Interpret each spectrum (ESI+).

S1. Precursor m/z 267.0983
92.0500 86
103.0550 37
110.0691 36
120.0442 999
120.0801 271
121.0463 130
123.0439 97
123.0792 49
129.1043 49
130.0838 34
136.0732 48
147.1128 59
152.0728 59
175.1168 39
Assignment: By mass alone: 92.0500 C6H6N+. Ranked ion formulas (unconfirmed): C12H15N2O5+ 0.26. Retention time: 0.7 min.

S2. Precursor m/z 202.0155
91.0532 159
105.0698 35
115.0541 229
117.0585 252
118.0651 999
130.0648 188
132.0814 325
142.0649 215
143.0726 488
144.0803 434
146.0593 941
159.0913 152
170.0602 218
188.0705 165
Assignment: No annotation. Retention time: 1.4 min.

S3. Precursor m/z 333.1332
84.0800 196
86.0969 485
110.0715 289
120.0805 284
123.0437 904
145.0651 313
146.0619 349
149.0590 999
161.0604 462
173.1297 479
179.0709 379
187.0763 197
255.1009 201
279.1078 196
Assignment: Mass differences fit C6H10O4 to 187.0763. By mass alone: 120.0805 C8H10N+, 86.0969 C5H12N+, 84.0800 C5H10N+. Possible markers: 120.0805 (phenylalanine immonium), 86.0969 (leucine or isoleucine immonium), 84.0800 (lysine or pipecolate immonium). Retention time: 3.2 min.

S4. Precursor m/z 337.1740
93.0714 23
119.0848 32
124.0757 90 C7H10NO+
133.1013 23
136.0759 373 C8H10NO+
137.0784 33
145.1006 31
164.0703 999 C9H10NO2+
165.0723 86
181.0968 120 C9H13N2O2+
182.0809 148 C9H12NO3+
194.0258 23
277.1536 29
323.1598 54 C16H23N2O5+ loss of CH2
Assignment: Best ion formula, uncertain: C17H25N2O5+. Confidence 0.54. Retention time: 3.8 min.

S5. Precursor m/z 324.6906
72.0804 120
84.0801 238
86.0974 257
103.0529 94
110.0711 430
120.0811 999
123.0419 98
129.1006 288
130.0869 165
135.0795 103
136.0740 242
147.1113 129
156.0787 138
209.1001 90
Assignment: By mass alone: 120.0811 C8H10N+, 86.0974 C5H12N+, 84.0801 C5H10N+, 72.0804 C4H10N+. Possible markers: 120.0811 (phenylalanine immonium), 86.0974 (leucine or isoleucine immonium), 84.0801 (lysine or pipecolate immonium). Retention time: 2.7 min.

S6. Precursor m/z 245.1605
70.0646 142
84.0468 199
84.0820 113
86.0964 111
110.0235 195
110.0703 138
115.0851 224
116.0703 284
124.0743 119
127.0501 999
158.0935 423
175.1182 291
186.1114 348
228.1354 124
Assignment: By mass alone: 116.0703 C5H10NO2+, 115.0851 C5H11N2O+, 86.0964 C5H12N+, 84.0820 C5H10N+, 70.0646 C4H8N+. Retention time: 0.6 min.

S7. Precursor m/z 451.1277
129.1027 84 C6H13N2O+
142.0854 75 C7H12NO2+
159.0582 170 C6H11N2OS+
241.0983 241
261.1242 142
297.0896 297
323.1405 76
331.1676 327 C13H28N2NaO4S+
353.1504 999 C15H26N2NaO4S+ loss of H3PO4
354.1551 160
355.1500 78
371.1626 470 C15H28N2NaO5S+ loss of HPO3
372.1623 102
451.1273 518 C15H29N2NaO8PS+ (precursor)
Assignment: [M+Na]+ of C15H29N2O8PS; a weak lead is butanoyl-4'-phosphopantetheine, CCCC(=O)SCCNC(=O)CCNC(=O)C(O)C(C)(C)COP(=O)(O)O or something close to it. Confidence 0.50. Retention time: 3.4 min.
Structure candidates for C15H29N2O8PS [M+Na]+, most likely first: butanoyl-4'-phosphopantetheine, CCCC(=O)SCCNC(=O)CCNC(=O)C(O)C(C)(C)COP(=O)(O)O 41%; CC(C)C(=O)SCCNC(=O)CCNC(=O)C(O)C(C)(C)COP(=O)(O)O (in silico) 4%; other 55%

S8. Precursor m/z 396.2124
84.0819 171 C5H10N+
86.0975 498 C5H12N+
110.0715 414 C5H8N3+
120.0432 231 C7H6NO+
120.0811 287 C8H10N+
129.1015 224 C6H13N2O+
136.0745 356 C8H10NO+
146.0601 671 C9H8NO+
165.0528 178
182.0814 224 C9H12NO3+
187.1440 933 C9H19N2O2+
192.0679 217
334.1783 260
352.1864 999 C17H26N3O5+ loss of C2H4O
Assignment: [M+H]+ of C19H29N3O6; a weak lead is Leu-Thr-Tyr, CC(C)CC(N)C(=O)NC(C(=O)NC(Cc1ccc(O)cc1)C(=O)O)C(C)O or something close to it. Confidence 0.51. Retention time: 2.8 min.
Structure candidates for C19H29N3O6 [M+H]+, most likely first: Thr-Ile-Tyr, CCC(C)C(NC(=O)C(N)C(C)O)C(=O)NC(Cc1ccc(O)cc1)C(=O)O 7%; Leu-Thr-Tyr, CC(C)CC(N)C(=O)NC(C(=O)NC(Cc1ccc(O)cc1)C(=O)O)C(C)O 3%; other 90%

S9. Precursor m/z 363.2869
95.0860 71 C7H11+
109.0999 70 C8H13+
119.0832 60
123.0423 999
123.0789 104 C8H11O+
137.0585 309 C8H9O2+
149.0583 311 C9H9O2+
163.0749 379 C10H11O2+
164.0767 89
171.0285 57
223.0985 56
261.1092 57
277.1783 57 C17H25O3+ loss of C6H14
361.2313 99
Assignment: Composition C23H39O3+; not identified further. This scan alone may not settle the call. Confidence 0.97. Retention time: 7.1 min.

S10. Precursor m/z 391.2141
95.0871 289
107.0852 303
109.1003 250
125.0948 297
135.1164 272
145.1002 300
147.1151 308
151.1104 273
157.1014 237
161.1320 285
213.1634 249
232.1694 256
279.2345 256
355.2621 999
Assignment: By mass alone: 161.1320 C12H17+, 157.1014 C12H13+, 135.1164 C10H15+, 107.0852 C8H11+. Retention time: 4.8 min.

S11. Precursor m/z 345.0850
84.0797 56
129.1022 54
138.1284 57
155.1177 50
162.0541 230 C9H8NO2+
163.0579 51
184.0369 999 C9H7NNaO2+
185.0398 70
200.0011 51
204.1749 347
218.0131 63
222.1855 69
254.0322 45
267.2069 195
Assignment: Best ion formula, uncertain: C18H14N2NaO4+. Another ion of the same compound would help confirm this. Confidence 0.88. Retention time: 2.9 min.

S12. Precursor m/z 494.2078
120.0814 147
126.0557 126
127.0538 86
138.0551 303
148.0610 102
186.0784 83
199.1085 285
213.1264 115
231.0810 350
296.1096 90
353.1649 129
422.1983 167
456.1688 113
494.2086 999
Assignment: By mass alone: 127.0538 C10H7+, 126.0557 C6H8NO2+, 120.0814 C8H10N+. Possible markers: 120.0814 (phenylalanine immonium). Retention time: 0.6 min.

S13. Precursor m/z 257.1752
79.0555 224 C6H7+
91.0541 201 C7H7+
93.0702 196 C7H9+
97.0653 568 C6H9O+
105.0706 312 C8H9+
109.0996 208 C8H13+
113.0598 405 C6H9O2+
119.0845 270 C9H11+
123.0801 254 C8H11O+
125.0598 390 C7H9O2+
127.1120 485 C8H15O+
133.1015 231 C10H13+
137.0951 243 C9H13O+
193.1588 999 C13H21O+ loss of CH2O2 + H2O
Assignment: Ion C14H25O4+, likely [M+H]+ of C14H24O4; structure open. Confidence 0.88. Retention time: 4.2 min.

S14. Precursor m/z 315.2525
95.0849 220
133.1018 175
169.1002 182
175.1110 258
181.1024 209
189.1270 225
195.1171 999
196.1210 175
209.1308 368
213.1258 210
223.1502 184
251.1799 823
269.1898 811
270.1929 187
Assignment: Best ion formula, uncertain: C18H35O4+. Another ion of the same compound would help confirm this. Much of the strong signal is not assigned to this ion. Retention time: 5.0 min.

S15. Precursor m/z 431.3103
95.0852 281 C7H11+
109.1001 240 C8H13+
121.1016 211 C9H13+
145.1001 347 C11H13+
147.1151 348 C11H15+
159.1166 381 C12H15+
161.1321 215 C12H17+
199.1468 309 C15H19+
213.1622 222 C16H21+
241.1948 298 C18H25+
255.2106 241 C19H27+
271.2042 239 C19H27O+
379.2999 278
397.3077 999
Assignment: Best ion formula, uncertain: C27H43O4+. Confidence 0.53. Retention time: 6.6 min.

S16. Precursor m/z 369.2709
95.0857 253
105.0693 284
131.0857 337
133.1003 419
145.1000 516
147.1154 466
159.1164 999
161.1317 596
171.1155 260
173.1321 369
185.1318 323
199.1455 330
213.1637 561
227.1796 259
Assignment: By mass alone: 159.1164 C12H15+, 131.0857 C10H11+, 95.0857 C7H11+. Retention time: 5.6 min.

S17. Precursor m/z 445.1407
70.0649 160 C4H8N+
86.0967 137 C5H12N+
116.0712 146 C5H10NO2+
129.1006 201 C6H13N2O+
132.0469 191 C5H10NOS+
142.0864 210 C7H12NO2+
159.0594 130 C6H11N2OS+
173.0955 129 C12H13O+
184.0980 226
201.1235 132 C9H17N2O3+
229.1538 175 C11H21N2O3+
247.1106 470
261.1275 312 C11H21N2O3S+
347.1632 999 C15H27N2O5S+ loss of H3PO4
Assignment: Ion C15H30N2O9PS+, likely [M+H]+ of C15H29N2O9PS; structure open. Class: Carboxylic acids and derivatives. This scan alone may not settle the call. Confidence 0.90. Retention time: 2.6 min.
Structure candidates for C15H29N2O9PS [M+H]+, most likely first: CC(O)CC(=O)SCCNC(=O)CCNC(=O)C(O)C(C)(C)COP(=O)(O)O (in silico) 13%; other 87%

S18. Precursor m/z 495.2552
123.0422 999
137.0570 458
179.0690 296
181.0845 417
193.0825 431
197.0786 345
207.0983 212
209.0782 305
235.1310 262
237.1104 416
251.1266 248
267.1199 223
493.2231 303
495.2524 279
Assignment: Ranked ion formulas (unconfirmed): C24H40NaO9+ 0.13. Retention time: 11.9 min.

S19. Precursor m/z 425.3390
107.0845 126 C8H11+
145.1006 160 C11H13+
149.0955 999 C10H13O+
149.1318 139 C11H17+
150.0980 104
175.1100 161 C12H15O+
189.1262 632 C13H17O+
199.1463 123 C15H19+
309.2566 545 C23H33+
310.2583 270
337.2506 157 C24H33O+ loss of C5H12O
355.2600 300 C24H35O2+ loss of C5H10
356.2637 171
369.2773 145 C25H37O2+ loss of C4H8
Assignment: Composition C29H45O2+; not identified further. This scan alone may not settle the call. Confidence 0.91. Retention time: 6.6 min.

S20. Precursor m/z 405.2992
119.0848 357 C9H11+
133.1006 509 C10H13+
135.1165 422 C10H15+
145.1006 329 C11H13+
147.1163 691 C11H15+
159.1165 995 C12H15+
161.1320 759 C12H17+
173.1320 442 C13H17+
177.1263 387 C12H17O+
199.1481 350 C15H19+
213.1642 306 C16H21+
337.2512 381 C24H33O+ loss of CH8O3
369.2775 999 C25H37O2+ loss of 2 H2O
370.2806 290
Assignment: Likely COC(=O)CCC(C)C1CCC2C3CC(=O)C4CC(O)CCC4(C)C3CCC12C or a close isomer (C25H40O4, [M+H]+). Confidence 0.84. Retention time: 5.7 min.
Structure candidates for C25H40O4 [M+H]+, most likely first: COC(=O)CCC(C)C1CCC2C3C(=O)CC4CC(O)CCC4(C)C3CCC12C 24%; COC(=O)CCC(C)C1CCC2C3CC(=O)C4CC(O)CCC4(C)C3CCC12C 8%; other 68%

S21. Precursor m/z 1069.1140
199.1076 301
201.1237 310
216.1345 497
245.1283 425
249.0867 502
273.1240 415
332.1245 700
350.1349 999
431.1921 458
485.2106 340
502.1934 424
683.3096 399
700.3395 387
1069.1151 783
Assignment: No annotation. Retention time: 3.5 min.

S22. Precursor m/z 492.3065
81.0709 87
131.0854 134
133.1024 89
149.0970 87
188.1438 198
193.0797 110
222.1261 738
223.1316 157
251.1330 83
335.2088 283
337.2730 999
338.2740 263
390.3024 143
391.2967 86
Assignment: By mass alone: 131.0854 C10H11+, 81.0709 C6H9+. Retention time: 6.4 min.

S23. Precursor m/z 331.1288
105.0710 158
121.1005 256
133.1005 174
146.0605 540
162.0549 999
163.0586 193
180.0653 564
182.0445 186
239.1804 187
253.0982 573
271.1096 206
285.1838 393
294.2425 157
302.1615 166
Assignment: Unknown. Retention time: 4.3 min.

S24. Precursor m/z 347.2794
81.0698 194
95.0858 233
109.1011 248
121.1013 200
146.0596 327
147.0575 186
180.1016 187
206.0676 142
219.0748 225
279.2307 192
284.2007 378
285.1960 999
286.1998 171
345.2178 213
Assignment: Composition C19H39O5+; not identified further. This scan alone may not settle the call. Much of the strong signal is not assigned to this ion. Retention time: 5.4 min.

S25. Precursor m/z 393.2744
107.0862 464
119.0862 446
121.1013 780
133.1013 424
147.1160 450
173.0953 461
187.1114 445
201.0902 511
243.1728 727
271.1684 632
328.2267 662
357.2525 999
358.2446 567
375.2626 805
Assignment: Mass differences fit H2O to 375.2626, 2 H2O to 357.2525. By mass alone: 133.1013 C10H13+, 121.1013 C9H13+, 119.0862 C9H11+, 107.0862 C8H11+. Retention time: 4.6 min.

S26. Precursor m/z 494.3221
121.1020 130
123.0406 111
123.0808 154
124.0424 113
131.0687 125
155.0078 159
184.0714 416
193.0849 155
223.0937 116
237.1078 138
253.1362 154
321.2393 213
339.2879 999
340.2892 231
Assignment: By mass alone: 121.1020 C9H13+. Retention time: 6.8 min.

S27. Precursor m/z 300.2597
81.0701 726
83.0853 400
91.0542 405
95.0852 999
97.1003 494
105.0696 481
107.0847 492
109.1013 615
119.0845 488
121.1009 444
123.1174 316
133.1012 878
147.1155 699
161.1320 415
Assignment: Best ion formula, uncertain: C18H35O3+. The selected precursor is its M+1 isotope peak. Confidence 0.54. Retention time: 6.8 min.

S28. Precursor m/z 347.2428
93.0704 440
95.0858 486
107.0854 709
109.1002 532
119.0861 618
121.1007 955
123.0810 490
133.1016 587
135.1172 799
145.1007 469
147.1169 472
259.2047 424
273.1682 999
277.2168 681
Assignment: Ranked ion formulas (unconfirmed): C18H35O6+ 0.73. The first would be C18H34O6 as [M+H]+. Assuming C18H35O6+: main product ions: 273.1682 C14H25O5+, 147.1169 C11H15+, 145.1007 C11H13+, 135.1172 C10H15+, 133.1016 C10H13+, 123.0810 C8H11O+, 121.1007 C9H13+, 119.0861 C9H11+, 109.1002 C8H13+, 107.0854 C8H11+, 95.0858 C7H11+, 93.0704 C7H9+. Retention time: 4.0 min.

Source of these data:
Organism: Mus musculus
Acquired on: maXis
Preparation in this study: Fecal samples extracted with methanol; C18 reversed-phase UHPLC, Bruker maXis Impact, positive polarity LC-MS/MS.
Material: feces
Method: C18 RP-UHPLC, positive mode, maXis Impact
Extract: methanol
Project: SEED Mouse Fecal
Tags: mouse, fecal, SEED
